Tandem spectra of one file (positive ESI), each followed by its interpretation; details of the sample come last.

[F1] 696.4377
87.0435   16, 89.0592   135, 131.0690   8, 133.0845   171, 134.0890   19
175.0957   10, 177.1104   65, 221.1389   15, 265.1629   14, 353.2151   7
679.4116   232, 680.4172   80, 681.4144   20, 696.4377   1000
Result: Likely HO-PEG15-OH, OCCOCCOCCOCCOCCOCCOCCOCCOCCOCCOCCOCCOCCOCCOCCO (C30H62O16, [M+NH4]+). (p = 0.76). RT = 3.1 min.
Fragment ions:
- m/z 696.4377 C30H66NO16+ precursor
- m/z 679.4116 C30H63O16+ (loss of NH3)
- m/z 265.1629 C12H25O6+ (*CCOCCOCCOCCOCCOCCO)
- m/z 221.1389 C10H21O5+ (*CCOCCOCCOCCOCCO)
- m/z 175.0957 C8H15O4+
- m/z 89.0592 C4H9O2+ (*CCOCCO)
- m/z 87.0435 C4H7O2+
Chance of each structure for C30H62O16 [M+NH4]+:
- HO-PEG15-OH, OCCOCCOCCOCCOCCOCCOCCOCCOCCOCCOCCOCCOCCOCCOCCO 76%
- none of these 24%

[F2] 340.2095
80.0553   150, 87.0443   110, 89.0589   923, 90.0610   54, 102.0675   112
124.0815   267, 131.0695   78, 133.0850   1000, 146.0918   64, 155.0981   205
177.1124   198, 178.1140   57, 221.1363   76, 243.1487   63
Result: By mass alone: 146.0918 C5H12N3O2+, 89.0589 C4H9O2+, 87.0443 C4H7O2+. Tentative formulas, best first: C18H30NO5+, score 0.16. RT = 3.1 min

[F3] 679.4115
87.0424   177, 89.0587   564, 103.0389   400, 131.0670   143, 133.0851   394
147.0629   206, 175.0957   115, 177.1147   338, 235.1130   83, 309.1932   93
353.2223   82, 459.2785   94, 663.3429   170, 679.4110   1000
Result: Likely HO-PEG15-OH, OCCOCCOCCOCCOCCOCCOCCOCCOCCOCCOCCOCCOCCOCCOCCO (C30H62O16, [M+H]+). (p = 0.83). RT = 3.1 min.
Fragment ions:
- m/z 679.4110 C30H63O16+ precursor
- m/z 459.2785 C20H43O11+ (*OCCOCCOCCOCCOCCOCCOCCOCCOCCOCCO)
- m/z 175.0957 C8H15O4+
- m/z 133.0851 C6H13O3+ (*CCOCCOCCO)
- m/z 103.0389 C4H7O3+
- m/z 89.0587 C4H9O2+ (*CCOCCO)
Chance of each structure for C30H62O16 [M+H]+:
- HO-PEG15-OH, OCCOCCOCCOCCOCCOCCOCCOCCOCCOCCOCCOCCOCCOCCOCCO 83%
- none of these 17%

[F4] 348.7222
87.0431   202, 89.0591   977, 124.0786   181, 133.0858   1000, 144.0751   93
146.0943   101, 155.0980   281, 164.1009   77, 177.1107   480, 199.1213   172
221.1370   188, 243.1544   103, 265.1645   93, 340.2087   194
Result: By mass alone: 89.0591 C4H9O2+, 87.0431 C4H7O2+. RT = 3.1 min

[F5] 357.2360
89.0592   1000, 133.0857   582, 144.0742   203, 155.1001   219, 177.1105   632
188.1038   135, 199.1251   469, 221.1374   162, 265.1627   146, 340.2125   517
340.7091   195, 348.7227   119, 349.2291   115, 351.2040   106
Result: By mass alone: 89.0592 C4H9O2+. RT = 3.1 min

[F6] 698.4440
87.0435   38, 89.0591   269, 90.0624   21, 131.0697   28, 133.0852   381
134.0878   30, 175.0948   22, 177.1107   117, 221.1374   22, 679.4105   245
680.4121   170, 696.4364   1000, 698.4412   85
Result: Tentatively HO-PEG15-OH, OCCOCCOCCOCCOCCOCCOCCOCCOCCOCCOCCOCCOCCOCCOCCO (C30H62O16, [M+NH4]+). The selected precursor is its M+2 isotope peak. (p = 0.56). RT = 3.1 min

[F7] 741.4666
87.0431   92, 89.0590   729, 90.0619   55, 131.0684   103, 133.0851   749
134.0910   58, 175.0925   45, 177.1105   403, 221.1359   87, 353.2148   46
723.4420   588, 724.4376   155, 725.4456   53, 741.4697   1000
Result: Precursor loses NH3 to 724.4376. By mass alone: 89.0590 C4H9O2+, 87.0431 C4H7O2+. RT = 3.1 min

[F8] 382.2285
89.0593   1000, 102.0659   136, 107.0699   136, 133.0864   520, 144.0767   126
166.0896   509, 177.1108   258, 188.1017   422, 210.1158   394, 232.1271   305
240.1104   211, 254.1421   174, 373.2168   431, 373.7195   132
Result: By mass alone: 133.0864 C6H13O3+, 107.0699 C4H11O3+, 89.0593 C4H9O2+. RT = 3.1 min

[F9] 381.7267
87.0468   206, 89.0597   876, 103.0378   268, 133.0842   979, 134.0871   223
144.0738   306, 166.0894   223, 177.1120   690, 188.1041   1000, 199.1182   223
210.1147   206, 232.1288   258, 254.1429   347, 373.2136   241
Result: By mass alone: 103.0378 C4H7O3+, 89.0597 C4H9O2+. RT = 3.1 min

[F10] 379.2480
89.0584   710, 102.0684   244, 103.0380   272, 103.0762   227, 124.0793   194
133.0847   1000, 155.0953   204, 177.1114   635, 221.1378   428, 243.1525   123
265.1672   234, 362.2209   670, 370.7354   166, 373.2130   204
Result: Best ion formula, uncertain: C22H35O5+. A better scan would help confirm this. RT = 3.1 min

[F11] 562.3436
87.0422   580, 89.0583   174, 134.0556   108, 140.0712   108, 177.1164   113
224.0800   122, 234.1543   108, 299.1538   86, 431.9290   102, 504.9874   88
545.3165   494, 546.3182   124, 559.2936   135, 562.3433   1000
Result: The ion is C24H52NO13+. A better scan would help confirm this. RT = 3.1 min

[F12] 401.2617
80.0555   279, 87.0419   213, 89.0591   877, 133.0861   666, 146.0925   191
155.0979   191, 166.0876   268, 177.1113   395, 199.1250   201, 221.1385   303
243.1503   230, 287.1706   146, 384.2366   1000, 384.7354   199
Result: By mass alone: 133.0861 C6H13O3+, 89.0591 C4H9O2+. RT = 3.2 min

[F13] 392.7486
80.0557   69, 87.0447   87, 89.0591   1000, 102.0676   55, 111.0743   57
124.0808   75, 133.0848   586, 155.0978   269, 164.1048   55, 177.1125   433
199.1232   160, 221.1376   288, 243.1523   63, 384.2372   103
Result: By mass alone: 89.0591 C4H9O2+, 87.0447 C4H7O2+. RT = 3.2 min

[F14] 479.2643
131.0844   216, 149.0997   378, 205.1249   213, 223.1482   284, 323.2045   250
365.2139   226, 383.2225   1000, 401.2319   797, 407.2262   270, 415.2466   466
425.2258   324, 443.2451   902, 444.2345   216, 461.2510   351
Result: The ion is C26H39O8+. RT = 3.2 min

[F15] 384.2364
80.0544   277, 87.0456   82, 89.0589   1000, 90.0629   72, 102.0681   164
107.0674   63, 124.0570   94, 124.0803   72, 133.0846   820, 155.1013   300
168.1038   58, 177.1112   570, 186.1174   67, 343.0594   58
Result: Best ion formula, uncertain: C20H34NO6+. A better scan would help confirm this. (p = 0.77). RT = 3.2 min.
Fragment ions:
- m/z 177.1112 C8H17O4+
- m/z 133.0846 C6H13O3+
- m/z 89.0589 C4H9O2+

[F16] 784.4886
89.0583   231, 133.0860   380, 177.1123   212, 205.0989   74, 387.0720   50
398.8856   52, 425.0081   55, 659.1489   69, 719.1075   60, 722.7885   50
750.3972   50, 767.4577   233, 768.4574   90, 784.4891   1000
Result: Best ion formula, uncertain: C34H74NO18+. RT = 3.2 min

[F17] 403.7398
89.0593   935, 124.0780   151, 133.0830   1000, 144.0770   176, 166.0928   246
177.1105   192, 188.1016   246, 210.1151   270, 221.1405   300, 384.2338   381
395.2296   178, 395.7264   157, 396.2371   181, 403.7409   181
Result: By mass alone: 89.0593 C4H9O2+. RT = 3.2 min

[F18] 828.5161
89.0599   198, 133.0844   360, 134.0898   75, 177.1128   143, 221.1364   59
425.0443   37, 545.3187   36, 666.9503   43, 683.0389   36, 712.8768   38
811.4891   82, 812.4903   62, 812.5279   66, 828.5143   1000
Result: Best ion formula, uncertain: C36H78NO19+. RT = 3.2 min

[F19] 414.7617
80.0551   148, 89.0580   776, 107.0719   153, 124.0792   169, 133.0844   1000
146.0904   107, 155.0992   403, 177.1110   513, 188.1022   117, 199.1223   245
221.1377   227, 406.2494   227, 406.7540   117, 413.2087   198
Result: No annotation. RT = 3.2 min

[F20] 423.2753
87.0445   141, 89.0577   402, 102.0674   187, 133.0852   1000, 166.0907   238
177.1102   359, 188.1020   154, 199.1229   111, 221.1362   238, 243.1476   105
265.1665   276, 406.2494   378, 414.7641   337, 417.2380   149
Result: Precursor loses NH3 to 406.2494. By mass alone: 87.0445 C4H7O2+. RT = 3.2 min

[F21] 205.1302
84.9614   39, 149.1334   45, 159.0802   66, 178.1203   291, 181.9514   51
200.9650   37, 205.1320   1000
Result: The ion is C10H18N2NaO+. A better scan would help confirm this. (p = 0.90). RT = 3.2 min.
Fragment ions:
- m/z 205.1320 C10H18N2NaO+ precursor
- m/z 178.1203 C9H17NNaO+ (loss of HCN)

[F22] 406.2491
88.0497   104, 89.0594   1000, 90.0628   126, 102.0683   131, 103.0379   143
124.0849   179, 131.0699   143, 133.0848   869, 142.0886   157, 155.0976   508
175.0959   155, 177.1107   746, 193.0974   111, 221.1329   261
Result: By mass alone: 103.0379 C4H7O3+, 89.0594 C4H9O2+. RT = 3.2 min

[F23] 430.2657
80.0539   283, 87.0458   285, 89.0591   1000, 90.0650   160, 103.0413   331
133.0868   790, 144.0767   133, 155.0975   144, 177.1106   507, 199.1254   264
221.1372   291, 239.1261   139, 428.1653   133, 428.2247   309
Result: Best ion formula, uncertain: C18H40NO10+. RT = 3.3 min

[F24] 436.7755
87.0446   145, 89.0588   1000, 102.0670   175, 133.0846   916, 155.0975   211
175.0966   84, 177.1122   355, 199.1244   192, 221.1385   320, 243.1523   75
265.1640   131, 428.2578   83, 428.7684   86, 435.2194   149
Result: By mass alone: 89.0588 C4H9O2+, 87.0446 C4H7O2+. RT = 3.3 min

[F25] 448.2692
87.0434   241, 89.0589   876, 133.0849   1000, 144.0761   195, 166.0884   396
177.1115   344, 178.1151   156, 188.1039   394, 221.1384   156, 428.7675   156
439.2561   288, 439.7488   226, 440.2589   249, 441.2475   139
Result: By mass alone: 144.0761 C5H10N3O2+, 89.0589 C4H9O2+, 87.0434 C4H7O2+. RT = 3.3 min

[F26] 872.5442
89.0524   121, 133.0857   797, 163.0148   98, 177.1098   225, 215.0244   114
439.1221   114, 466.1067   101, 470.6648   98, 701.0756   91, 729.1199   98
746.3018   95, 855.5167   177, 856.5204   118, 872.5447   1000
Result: Best ion formula, uncertain: C38H82NO20+. A better scan would help confirm this. RT = 3.3 min

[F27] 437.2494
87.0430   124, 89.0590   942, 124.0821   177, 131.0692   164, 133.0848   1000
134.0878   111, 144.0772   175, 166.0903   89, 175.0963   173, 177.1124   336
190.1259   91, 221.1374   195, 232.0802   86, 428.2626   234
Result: By mass alone: 89.0590 C4H9O2+, 87.0430 C4H7O2+. RT = 3.3 min

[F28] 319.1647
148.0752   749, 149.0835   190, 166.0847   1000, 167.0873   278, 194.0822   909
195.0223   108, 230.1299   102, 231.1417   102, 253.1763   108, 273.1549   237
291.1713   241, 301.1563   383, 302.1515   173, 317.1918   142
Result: The ion is C17H23N2O4+. A better scan would help confirm this. RT = 3.3 min

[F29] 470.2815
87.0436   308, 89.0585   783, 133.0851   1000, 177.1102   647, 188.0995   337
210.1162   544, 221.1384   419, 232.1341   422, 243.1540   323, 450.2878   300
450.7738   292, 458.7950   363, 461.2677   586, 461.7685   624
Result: By mass alone: 89.0585 C4H9O2+, 87.0436 C4H7O2+. RT = 3.3 min

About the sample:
Organism: Homo sapiens
Acquired on: maXis
Study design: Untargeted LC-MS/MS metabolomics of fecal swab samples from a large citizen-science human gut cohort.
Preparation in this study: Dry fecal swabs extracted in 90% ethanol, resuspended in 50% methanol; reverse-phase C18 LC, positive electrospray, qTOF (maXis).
Material: feces
Clinical group: unhealthy (not otherwise specified)
Extract: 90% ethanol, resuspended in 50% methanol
Data set: AmericanGut3K dataset
